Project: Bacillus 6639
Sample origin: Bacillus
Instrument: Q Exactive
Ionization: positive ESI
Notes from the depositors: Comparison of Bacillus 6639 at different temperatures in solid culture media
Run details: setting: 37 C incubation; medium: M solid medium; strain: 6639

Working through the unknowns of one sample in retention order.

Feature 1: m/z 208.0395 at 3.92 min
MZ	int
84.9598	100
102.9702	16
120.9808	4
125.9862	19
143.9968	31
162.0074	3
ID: Probably not a sample metabolite as such: calcium adduct ion, CaC7H10N3O2+. Confidence 0.80.

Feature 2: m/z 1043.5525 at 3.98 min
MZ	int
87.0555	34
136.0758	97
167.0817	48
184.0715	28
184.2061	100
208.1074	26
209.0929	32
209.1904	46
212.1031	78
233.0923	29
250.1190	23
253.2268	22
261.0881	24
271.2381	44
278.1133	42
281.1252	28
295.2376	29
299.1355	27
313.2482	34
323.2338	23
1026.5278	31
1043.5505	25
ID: Tentatively Iturin A, CC(C)CCCCCCCCC1CC(=O)NC(CC(N)=O)C(=O)NC(Cc2ccc(O)cc2)C(=O)NC(CC(N)=O)C(=O)NC(CCC(N)=O)C(=O)N2CCCC2C(=O)NC(CC(N)=O)C(=O)NC(CO)C(=O)N1 or a related isomer (C48H74N12O14, [M+H]+). Class: Peptidomimetics. Confidence 0.52.
Peaks: 87.0555: C3H7N2O+ | 136.0758: C8H10NO+ | 167.0817: C8H11N2O2+ | 184.0715: C7H10N3O3+ | 184.2061: C12H26N+ | 208.1074: C10H14N3O2+ | 209.0929: C10H13N2O3+ | 209.1904: C14H25O+ | 212.1031: C9H14N3O3+ | 233.0923: C12H13N2O3+ | 250.1190: C12H16N3O3+ | 253.2268: C15H29N2O+ | 271.2381: C15H31N2O2+ | 278.1133: C13H16N3O4+ | 295.2376: C17H31N2O2+ | 313.2482: C17H33N2O3+ | 323.2338: C18H31N2O3+ | 1026.5278: C48H72N11O14+ (loss of NH3) | 1043.5505: C48H75N12O14+ (precursor)

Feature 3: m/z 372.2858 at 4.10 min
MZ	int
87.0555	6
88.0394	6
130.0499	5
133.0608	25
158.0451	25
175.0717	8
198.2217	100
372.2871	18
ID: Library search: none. Ranked ion formulas (unconfirmed): C19H38N3O4+, score 0.85. Top candidate: [M+H]+ of C19H37N3O4. Under C19H38N3O4+: assigned ions: 198.2217 C13H28N+, 175.0717 C6H11N2O4+, 158.0451 C6H8NO4+, 133.0608 C4H9N2O3+, 130.0499 C5H8NO3+, 88.0394 C3H6NO2+, 87.0555 C3H7N2O+.

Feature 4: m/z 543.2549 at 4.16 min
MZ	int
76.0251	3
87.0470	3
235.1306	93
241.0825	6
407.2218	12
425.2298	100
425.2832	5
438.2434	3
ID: Likely formula C28H40O9 ([M+Na]+, ion C28H40NaO9+). Confidence 0.73.
Peaks: 235.1306: C12H20NaO3+ | 407.2218: C26H31O4+ (loss of C2H9NaO5) | 425.2298: C24H34NaO5+ (loss of C4H6O4)
Structure candidates for C28H40O9 [M+Na]+, most likely first: CC1CCC(O)CCC=CC(O)CC(O)CC=CC=CC(OC(=O)CCC(=O)O)CC=CC=CC(=O)O1 (in silico): 15% | something else: 85%

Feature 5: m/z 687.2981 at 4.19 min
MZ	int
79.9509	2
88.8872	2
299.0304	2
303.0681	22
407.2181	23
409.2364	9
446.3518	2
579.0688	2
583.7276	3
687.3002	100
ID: Likely formula C34H48O13 ([M+Na]+, ion C34H48NaO13+). Confidence 0.74.
Peaks: 303.0681: C10H16NaO9+ | 407.2181: C24H32NaO4+ | 687.3002: C34H48NaO13+ (precursor)

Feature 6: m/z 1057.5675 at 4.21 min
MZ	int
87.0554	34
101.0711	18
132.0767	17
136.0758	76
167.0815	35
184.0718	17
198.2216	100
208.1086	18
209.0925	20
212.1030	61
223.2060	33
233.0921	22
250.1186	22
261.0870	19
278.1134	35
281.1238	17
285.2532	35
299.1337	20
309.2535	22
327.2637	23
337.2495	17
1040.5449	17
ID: Tentatively C-15 iturin A, CCC(C)CCCCCCCCC1CC(=O)NC(CC(N)=O)C(=O)NC(Cc2ccc(O)cc2)C(=O)NC(CC(N)=O)C(=O)NC(CCC(N)=O)C(=O)N2CCCC2C(=O)NC(CC(N)=O)C(=O)NC(CO)C(=O)N1 or a related isomer (C49H76N12O14, [M+H]+). Confidence 0.52.
Peaks: 87.0554: C3H7N2O+ | 101.0711: C4H9N2O+ | 132.0767: C4H10N3O2+ | 136.0758: C8H10NO+ | 167.0815: C8H11N2O2+ | 184.0718: C7H10N3O3+ | 198.2216: C13H28N+ | 208.1086: C10H14N3O2+ | 209.0925: C10H13N2O3+ | 212.1030: C9H14N3O3+ | 223.2060: C15H27O+ | 233.0921: C12H13N2O3+ | 250.1186: C12H16N3O3+ | 261.0870: C13H13N2O4+ | 278.1134: C13H16N3O4+ | 285.2532: C16H33N2O2+ | 299.1337: C11H23O9+ | 309.2535: C18H33N2O2+ | 327.2637: C18H35N2O3+ | 337.2495: C19H33N2O3+ | 1040.5449: C49H74N11O14+ (loss of NH3)
Structure candidates for C49H76N12O14 [M+H]+, most likely first: Iturin A-4, CC(C)CCCCCCCCCC1CC(O)=NC(CC(N)=O)C(O)=NC(Cc2ccc(O)cc2)C(O)=NC(CC(N)=O)C(O)=NC(CCC(N)=O)C(=O)N2CCCC2C(O)=NC(CC(N)=O)C(O)=NC(CO)C(O)=N1: 16% | C-15 iturin A, CCC(C)CCCCCCCCC1CC(=O)NC(CC(N)=O)C(=O)NC(Cc2ccc(O)cc2)C(=O)NC(CC(N)=O)C(=O)NC(CCC(N)=O)C(=O)N2CCCC2C(=O)NC(CC(N)=O)C(=O)NC(CO)C(=O)N1: 6% | something else: 78%

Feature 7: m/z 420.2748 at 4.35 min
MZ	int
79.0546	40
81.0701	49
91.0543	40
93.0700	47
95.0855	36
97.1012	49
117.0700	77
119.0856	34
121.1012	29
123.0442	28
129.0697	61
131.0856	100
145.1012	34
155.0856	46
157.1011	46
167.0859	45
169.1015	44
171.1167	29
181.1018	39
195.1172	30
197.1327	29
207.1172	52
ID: Tentatively Macrolactin A, CC1CCCC=CC=CC(O)CC(O)CC=CC=CC(O)CC=CC=CC(=O)O1 or a related isomer (C24H34O5, [M+NH4]+). Confidence 0.52.
Peaks: 79.0546: C6H7+ | 81.0701: C6H9+ | 91.0543: C7H7+ | 93.0700: C7H9+ | 95.0855: C7H11+ | 97.1012: C7H13+ | 117.0700: C9H9+ | 119.0856: C9H11+ | 121.1012: C9H13+ | 123.0442: C7H7O2+ | 129.0697: C10H9+ | 131.0856: C10H11+ | 145.1012: C11H13+ | 155.0856: C12H11+ | 157.1011: C12H13+ | 167.0859: C13H11+ | 169.1015: C13H13+ | 171.1167: C13H15+ | 181.1018: C14H13+ | 195.1172: C15H15+ | 197.1327: C15H17+ | 207.1172: C16H15+
Structure candidates for C24H34O5 [M+NH4]+, most likely first: Macrolactin A, CC1CCCC=CC=CC(O)CC(O)CC=CC=CC(O)CC=CC=CC(=O)O1: 37% | something else: 63%

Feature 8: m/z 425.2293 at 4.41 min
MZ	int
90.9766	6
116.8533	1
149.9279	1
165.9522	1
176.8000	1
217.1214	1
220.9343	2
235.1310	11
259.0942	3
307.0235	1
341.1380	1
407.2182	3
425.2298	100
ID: Tentative composition C24H34NaO5+. Confidence 0.79.
Peaks: 217.1214: C14H17O2+ | 235.1310: C12H20NaO3+ (loss of C12H14O2) | 259.0942: C13H16NaO4+ (loss of C11H18O) | 407.2182: C24H32NaO4+ (loss of H2O) | 425.2298: C24H34NaO5+ (precursor)
Structure candidates for C24H34O5 [M+Na]+, most likely first: macrolactin F, CC1CCCC=CCCC(=O)CC(O)CC=CC=CC(O)CC=CC=CC(=O)O1: 15% | Macrolactin A, CC1CCCC=CC=CC(O)CC(O)CC=CC=CC(O)CC=CC=CC(=O)O1: 5% | something else: 80%

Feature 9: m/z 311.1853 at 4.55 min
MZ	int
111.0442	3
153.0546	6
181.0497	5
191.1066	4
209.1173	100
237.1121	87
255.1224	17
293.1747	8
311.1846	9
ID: Likely formula C17H26O5 ([M+H]+, ion C17H27O5+). Confidence 0.83.
Peaks: 153.0546: C8H9O3+ (loss of C9H18O2) | 181.0497: C9H9O4+ (loss of C8H18O) | 191.1066: C12H15O2+ (loss of C5H12O3) | 209.1173: C12H17O3+ (loss of C5H10O2) | 237.1121: C13H17O4+ (loss of C4H10O) | 255.1224: C13H19O5+ (loss of C4H8) | 293.1747: C17H25O4+ (loss of H2O) | 311.1846: C17H27O5+ (precursor)

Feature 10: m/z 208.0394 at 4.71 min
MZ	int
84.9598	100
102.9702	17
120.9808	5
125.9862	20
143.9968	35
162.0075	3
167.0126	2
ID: Probably not a sample metabolite as such: calcium adduct ion, CaC7H10N3O2+. Confidence 0.80.

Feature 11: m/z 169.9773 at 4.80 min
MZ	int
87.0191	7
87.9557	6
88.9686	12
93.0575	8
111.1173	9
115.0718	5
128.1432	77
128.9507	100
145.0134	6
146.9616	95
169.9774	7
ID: Likely inorganic or metal-containing ion. Confidence 0.80.

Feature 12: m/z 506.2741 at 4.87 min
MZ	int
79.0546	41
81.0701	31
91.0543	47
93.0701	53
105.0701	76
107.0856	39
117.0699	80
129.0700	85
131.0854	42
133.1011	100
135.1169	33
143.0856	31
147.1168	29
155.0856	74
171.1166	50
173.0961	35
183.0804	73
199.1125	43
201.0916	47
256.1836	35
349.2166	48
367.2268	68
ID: Likely formula C27H36O8 ([M+NH4]+, ion C27H40NO8+). Confidence 0.85.
Peaks: 79.0546: C6H7+ | 81.0701: C6H9+ | 91.0543: C7H7+ | 93.0701: C7H9+ | 105.0701: C8H9+ | 107.0856: C8H11+ | 117.0699: C9H9+ | 129.0700: C10H9+ | 131.0854: C10H11+ | 133.1011: C10H13+ | 135.1169: C10H15+ | 143.0856: C11H11+ | 147.1168: C11H15+ | 155.0856: C12H11+ | 171.1166: C13H15+ | 173.0961: C12H13O+ | 183.0804: C13H11O+ | 199.1125: C14H15O+ | 201.0916: C13H13O2+ | 349.2166: C24H29O2+ (loss of C3H11NO6) | 367.2268: C24H31O3+ (loss of C3H9NO5)
Structure candidates for C27H36O8 [M+NH4]+, most likely first: 7-o-malonyl macrolactin A, CC1CCCC=CC=CC(O)CC(O)CC=CC=CC(OC(=O)CC(=O)O)CC=CC=CC(=O)O1: 21% | something else: 79%

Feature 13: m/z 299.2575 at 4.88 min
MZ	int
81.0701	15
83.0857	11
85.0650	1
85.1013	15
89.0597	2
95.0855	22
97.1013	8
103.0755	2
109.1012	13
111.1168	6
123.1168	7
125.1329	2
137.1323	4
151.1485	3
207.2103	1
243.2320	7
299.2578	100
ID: Tentatively the lipid MG 15:0 (C18H36O4, [M+H-H2O]+). Confidence 0.63.
Peaks: 81.0701: C6H9+ | 83.0857: C6H11+ | 85.1013: C6H13+ | 95.0855: C7H11+ | 97.1013: C7H13+ | 103.0755: C5H11O2+ (loss of C13H24O) | 109.1012: C8H13+ (loss of C10H22O3) | 111.1168: C8H15+ (loss of C10H20O3) | 123.1168: C9H15+ (loss of C9H20O3) | 125.1329: C9H17+ (loss of C9H18O3) | 137.1323: C10H17+ (loss of C8H18O3) | 151.1485: C11H19+ (loss of C7H16O3) | 207.2103: C15H27+ (loss of C3H8O3) | 243.2320: C15H31O2+ (loss of C3H4O) | 299.2578: C18H35O3+ (precursor)

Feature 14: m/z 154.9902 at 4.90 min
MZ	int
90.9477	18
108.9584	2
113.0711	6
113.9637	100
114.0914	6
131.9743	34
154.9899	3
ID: Likely inorganic or metal-containing ion. Confidence 0.80.

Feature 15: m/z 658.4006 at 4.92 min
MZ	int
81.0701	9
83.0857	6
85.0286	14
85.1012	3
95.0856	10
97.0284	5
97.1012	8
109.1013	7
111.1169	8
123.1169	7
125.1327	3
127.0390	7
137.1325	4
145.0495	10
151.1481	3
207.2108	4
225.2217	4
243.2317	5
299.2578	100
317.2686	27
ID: Tentative composition C30H60NO14+.
Peaks: 81.0701: C6H9+ | 83.0857: C6H11+ | 85.0286: C4H5O2+ | 95.0856: C7H11+ | 97.0284: C5H5O2+ | 97.1012: C7H13+ | 109.1013: C8H13+ | 111.1169: C8H15+ | 123.1169: C9H15+ | 127.0390: C6H7O3+ | 137.1325: C10H17+ | 145.0495: C6H9O4+ | 207.2108: C15H27+ | 225.2217: C15H29O+ | 243.2317: C15H31O2+ | 299.2578: C18H35O3+ | 317.2686: C18H37O4+

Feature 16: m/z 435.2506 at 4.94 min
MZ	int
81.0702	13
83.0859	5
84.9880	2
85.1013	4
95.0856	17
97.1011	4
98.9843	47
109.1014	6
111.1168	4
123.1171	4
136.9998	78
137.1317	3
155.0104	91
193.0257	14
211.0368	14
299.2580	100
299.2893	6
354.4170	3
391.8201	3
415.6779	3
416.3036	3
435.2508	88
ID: Tentatively the lipid LPG 15:0 (C21H43O9P, [M+H-2H2O]+). Confidence 0.62.
Peaks: 81.0702: C6H9+ | 83.0859: C6H11+ | 95.0856: C7H11+ | 97.1011: C7H13+ | 98.9843: H4O4P+ | 109.1014: C8H13+ | 136.9998: C3H6O4P+ | 155.0104: C3H8O5P+ | 193.0257: C6H10O5P+ | 211.0368: C6H12O6P+ | 299.2580: C18H35O3+ (loss of C3H5O4P) | 435.2508: C21H40O7P+ (precursor)

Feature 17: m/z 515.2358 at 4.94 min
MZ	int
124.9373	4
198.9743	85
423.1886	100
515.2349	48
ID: Tentative composition C27H41NaO4PS+. A better scan would help confirm this. Confidence 0.86.

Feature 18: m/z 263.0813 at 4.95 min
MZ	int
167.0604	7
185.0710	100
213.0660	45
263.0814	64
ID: Composition C16H11N2O2+; not identified further.

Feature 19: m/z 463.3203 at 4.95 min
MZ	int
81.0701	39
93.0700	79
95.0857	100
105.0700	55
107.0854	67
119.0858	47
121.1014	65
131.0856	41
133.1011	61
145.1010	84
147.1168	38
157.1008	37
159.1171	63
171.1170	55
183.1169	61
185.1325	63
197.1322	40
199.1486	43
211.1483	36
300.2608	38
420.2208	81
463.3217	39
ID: Tentative composition C31H43O3+. Confidence 0.81.
Peaks: 81.0701: C6H9+ | 93.0700: C7H9+ | 95.0857: C7H11+ | 105.0700: C8H9+ | 107.0854: C8H11+ | 119.0858: C9H11+ | 121.1014: C9H13+ | 131.0856: C10H11+ | 133.1011: C10H13+ | 145.1010: C11H13+ | 147.1168: C11H15+ | 157.1008: C12H13+ | 159.1171: C12H15+ | 171.1170: C13H15+ | 183.1169: C14H15+ | 185.1325: C14H17+ | 197.1322: C15H17+ | 199.1486: C15H19+ | 211.1483: C16H19+ | 463.3217: C31H43O3+ (precursor)

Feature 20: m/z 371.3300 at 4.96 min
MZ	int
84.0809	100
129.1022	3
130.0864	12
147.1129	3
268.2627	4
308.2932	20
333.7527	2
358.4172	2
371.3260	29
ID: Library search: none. Formula: undetermined. By mass alone: 130.0864 C6H12NO2+, 84.0809 C5H10N+.

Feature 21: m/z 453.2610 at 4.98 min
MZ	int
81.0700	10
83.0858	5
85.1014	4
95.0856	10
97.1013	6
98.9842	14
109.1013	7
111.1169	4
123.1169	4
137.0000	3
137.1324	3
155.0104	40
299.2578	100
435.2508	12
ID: Tentative composition C21H42O8P+. Class: Glycerophospholipids. Confidence 0.70.
Peaks: 81.0700: C6H9+ | 83.0858: C6H11+ | 85.1014: C6H13+ | 95.0856: C7H11+ | 97.1013: C7H13+ | 98.9842: H4O4P+ | 109.1013: C8H13+ | 123.1169: C9H15+ | 155.0104: C3H8O5P+ | 299.2578: C18H35O3+ (loss of C3H7O5P) | 435.2508: C21H40O7P+ (loss of H2O)

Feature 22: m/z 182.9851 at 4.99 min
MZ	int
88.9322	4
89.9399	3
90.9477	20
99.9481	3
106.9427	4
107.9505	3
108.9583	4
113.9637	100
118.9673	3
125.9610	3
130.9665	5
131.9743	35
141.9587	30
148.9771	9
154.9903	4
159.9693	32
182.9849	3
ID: Likely inorganic or metal-containing ion. Confidence 0.80.
